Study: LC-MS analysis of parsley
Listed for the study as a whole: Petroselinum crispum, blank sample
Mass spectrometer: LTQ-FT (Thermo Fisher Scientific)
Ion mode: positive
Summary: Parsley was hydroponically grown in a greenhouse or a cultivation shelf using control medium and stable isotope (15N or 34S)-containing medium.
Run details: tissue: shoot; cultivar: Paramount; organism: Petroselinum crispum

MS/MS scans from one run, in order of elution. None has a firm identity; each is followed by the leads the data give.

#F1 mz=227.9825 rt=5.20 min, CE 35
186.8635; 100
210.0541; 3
Likely inorganic or metal-containing ion. (p = 0.65)

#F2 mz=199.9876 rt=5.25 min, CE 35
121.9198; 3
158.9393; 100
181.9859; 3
Likely inorganic or metal-containing ion. (p = 0.65)

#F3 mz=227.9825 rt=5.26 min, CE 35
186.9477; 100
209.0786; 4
Likely inorganic or metal-containing ion. A better scan would help confirm this. (p = 0.78)

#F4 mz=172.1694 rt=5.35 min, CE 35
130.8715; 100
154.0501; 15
Ion formula probably C10H22NO+. Some main peaks are unassigned, so the spectrum may be mixed. The spectrum may be mixed.

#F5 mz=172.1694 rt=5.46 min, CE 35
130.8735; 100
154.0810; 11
Ion formula probably C10H22NO+. Some main peaks are unassigned, so the spectrum may be mixed. The spectrum may be mixed.

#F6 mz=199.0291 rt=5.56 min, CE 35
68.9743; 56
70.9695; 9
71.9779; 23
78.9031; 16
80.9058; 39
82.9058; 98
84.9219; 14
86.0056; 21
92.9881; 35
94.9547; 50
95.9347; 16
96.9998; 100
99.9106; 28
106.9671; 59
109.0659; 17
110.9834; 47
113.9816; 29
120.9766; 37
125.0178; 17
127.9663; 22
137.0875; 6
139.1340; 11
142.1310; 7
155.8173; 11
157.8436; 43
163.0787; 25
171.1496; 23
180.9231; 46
Likely inorganic or metal-containing ion. (p = 0.65)

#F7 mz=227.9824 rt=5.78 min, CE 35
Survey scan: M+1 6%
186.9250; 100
Likely inorganic or metal-containing ion. (p = 0.65)

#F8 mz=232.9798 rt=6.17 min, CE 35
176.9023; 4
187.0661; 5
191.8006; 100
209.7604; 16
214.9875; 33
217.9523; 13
Likely inorganic or metal-containing ion. (p = 0.65)

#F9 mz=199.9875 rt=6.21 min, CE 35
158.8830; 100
Likely inorganic or metal-containing ion. (p = 0.65)

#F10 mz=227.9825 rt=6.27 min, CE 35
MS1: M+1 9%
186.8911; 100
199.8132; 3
Likely inorganic or metal-containing ion. (p = 0.65)

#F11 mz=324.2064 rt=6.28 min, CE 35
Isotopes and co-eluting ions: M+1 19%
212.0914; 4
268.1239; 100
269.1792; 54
Ion formula probably C20H26N3O+. A better scan would help confirm this. Some main peaks are unassigned, so the spectrum may be mixed.

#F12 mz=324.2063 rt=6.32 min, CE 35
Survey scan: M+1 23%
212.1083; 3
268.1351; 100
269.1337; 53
Ion formula probably C20H26N3O+. A better scan would help confirm this. Some main peaks are unassigned, so the spectrum may be mixed.

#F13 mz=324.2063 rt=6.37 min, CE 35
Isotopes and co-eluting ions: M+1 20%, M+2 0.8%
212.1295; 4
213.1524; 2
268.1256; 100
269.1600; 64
Ion formula probably C20H26N3O+. A better scan would help confirm this. Some main peaks are unassigned, so the spectrum may be mixed.

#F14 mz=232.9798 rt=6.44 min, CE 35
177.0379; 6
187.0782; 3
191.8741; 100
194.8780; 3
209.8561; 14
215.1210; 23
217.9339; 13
Likely inorganic or metal-containing ion. (p = 0.65)

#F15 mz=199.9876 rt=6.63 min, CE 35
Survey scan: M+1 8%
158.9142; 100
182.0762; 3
Likely inorganic or metal-containing ion. A better scan would help confirm this. (p = 0.78)
